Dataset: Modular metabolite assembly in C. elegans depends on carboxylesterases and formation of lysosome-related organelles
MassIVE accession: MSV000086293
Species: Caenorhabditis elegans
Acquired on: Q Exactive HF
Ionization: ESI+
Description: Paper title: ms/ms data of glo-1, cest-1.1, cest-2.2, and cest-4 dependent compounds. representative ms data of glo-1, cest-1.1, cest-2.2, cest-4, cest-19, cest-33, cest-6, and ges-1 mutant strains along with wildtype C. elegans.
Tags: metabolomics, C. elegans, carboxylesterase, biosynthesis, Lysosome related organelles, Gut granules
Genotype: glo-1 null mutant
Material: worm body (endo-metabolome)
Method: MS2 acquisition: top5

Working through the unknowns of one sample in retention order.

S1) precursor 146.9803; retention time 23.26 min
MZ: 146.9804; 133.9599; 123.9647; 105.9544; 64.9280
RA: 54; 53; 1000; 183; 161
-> Likely magnesium adduct ion: MgC2H4N2O2Cl+.

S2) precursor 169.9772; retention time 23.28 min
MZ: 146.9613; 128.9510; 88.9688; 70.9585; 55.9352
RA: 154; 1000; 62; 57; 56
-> Likely inorganic or metal-containing ion.

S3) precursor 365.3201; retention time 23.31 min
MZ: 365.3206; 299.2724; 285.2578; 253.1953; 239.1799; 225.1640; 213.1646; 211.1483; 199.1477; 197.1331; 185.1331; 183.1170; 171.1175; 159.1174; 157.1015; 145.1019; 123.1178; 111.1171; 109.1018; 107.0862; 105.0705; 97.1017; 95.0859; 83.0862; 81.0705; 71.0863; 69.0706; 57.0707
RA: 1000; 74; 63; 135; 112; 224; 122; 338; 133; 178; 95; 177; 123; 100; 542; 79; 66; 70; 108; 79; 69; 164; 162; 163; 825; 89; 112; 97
ion: C27H41+ precursor; -; -; C19H25+; C18H23+; C17H21+; C16H21+; C16H19+; -; C15H17+; C14H17+; C14H15+; C13H15+; C12H15+; C12H13+; C11H13+; C9H15+; C8H15+; C8H13+; C8H11+; C8H9+; C7H13+; C7H11+; C6H11+; C6H9+; C5H11+; C5H9+; C4H9+
-> Likely formula C27H44O2 ([M+H-2H2O]+, ion C27H41+). Likely class: Steroids and steroid derivatives.

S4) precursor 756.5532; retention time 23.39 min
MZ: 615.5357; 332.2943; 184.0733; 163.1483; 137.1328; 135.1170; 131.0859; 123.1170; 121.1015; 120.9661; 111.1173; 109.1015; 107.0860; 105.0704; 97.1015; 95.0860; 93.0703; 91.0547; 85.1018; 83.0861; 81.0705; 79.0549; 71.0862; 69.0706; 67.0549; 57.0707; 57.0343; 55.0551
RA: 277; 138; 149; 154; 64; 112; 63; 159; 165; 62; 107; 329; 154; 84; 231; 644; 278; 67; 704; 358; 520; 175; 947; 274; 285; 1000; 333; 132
ion: C40H71O4+; -; C5H15NO4P+; C12H19+; C10H17+; C10H15+; C10H11+; C9H15+; C9H13+; -; C8H15+; C8H13+; C8H11+; C8H9+; C7H13+; C7H11+; C7H9+; C7H7+; C6H13+; C6H11+; C6H9+; C6H7+; C5H11+; C5H9+; C5H7+; C4H9+; C3H5O+; C4H7+
-> Ion formula probably C42H79NO8P+. Likely class: Glycerophospholipids.

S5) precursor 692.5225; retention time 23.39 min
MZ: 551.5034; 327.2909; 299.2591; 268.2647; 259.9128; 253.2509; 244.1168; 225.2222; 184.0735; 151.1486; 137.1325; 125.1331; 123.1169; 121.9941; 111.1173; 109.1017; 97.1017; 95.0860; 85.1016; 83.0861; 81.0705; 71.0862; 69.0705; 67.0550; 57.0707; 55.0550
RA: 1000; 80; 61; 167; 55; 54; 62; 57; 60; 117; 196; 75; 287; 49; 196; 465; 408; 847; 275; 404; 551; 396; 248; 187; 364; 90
ion: -; C20H39O3+; C18H35O3+; C17H34NO+; -; -; -; C15H29O+; C5H15NO4P+; C11H19+; C10H17+; C9H17+; C9H15+; -; C8H15+; C8H13+; C7H13+; C7H11+; C6H13+; C6H11+; C6H9+; C5H11+; C5H9+; C5H7+; C4H9+; C4H7+
-> Composition C37H75NO8P+; not identified further. Likely class: Glycerophospholipids.

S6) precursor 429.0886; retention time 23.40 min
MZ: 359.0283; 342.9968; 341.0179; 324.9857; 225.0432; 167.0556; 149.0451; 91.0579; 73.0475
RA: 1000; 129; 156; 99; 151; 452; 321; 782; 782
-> Likely siloxane background ion.

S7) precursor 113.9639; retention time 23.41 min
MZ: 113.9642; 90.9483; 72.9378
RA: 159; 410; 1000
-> Likely inorganic or metal-containing ion.

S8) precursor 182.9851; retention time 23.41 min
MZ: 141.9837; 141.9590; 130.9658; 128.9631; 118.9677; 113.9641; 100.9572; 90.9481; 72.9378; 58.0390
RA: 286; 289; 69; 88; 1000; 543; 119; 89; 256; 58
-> Likely inorganic or metal-containing ion.
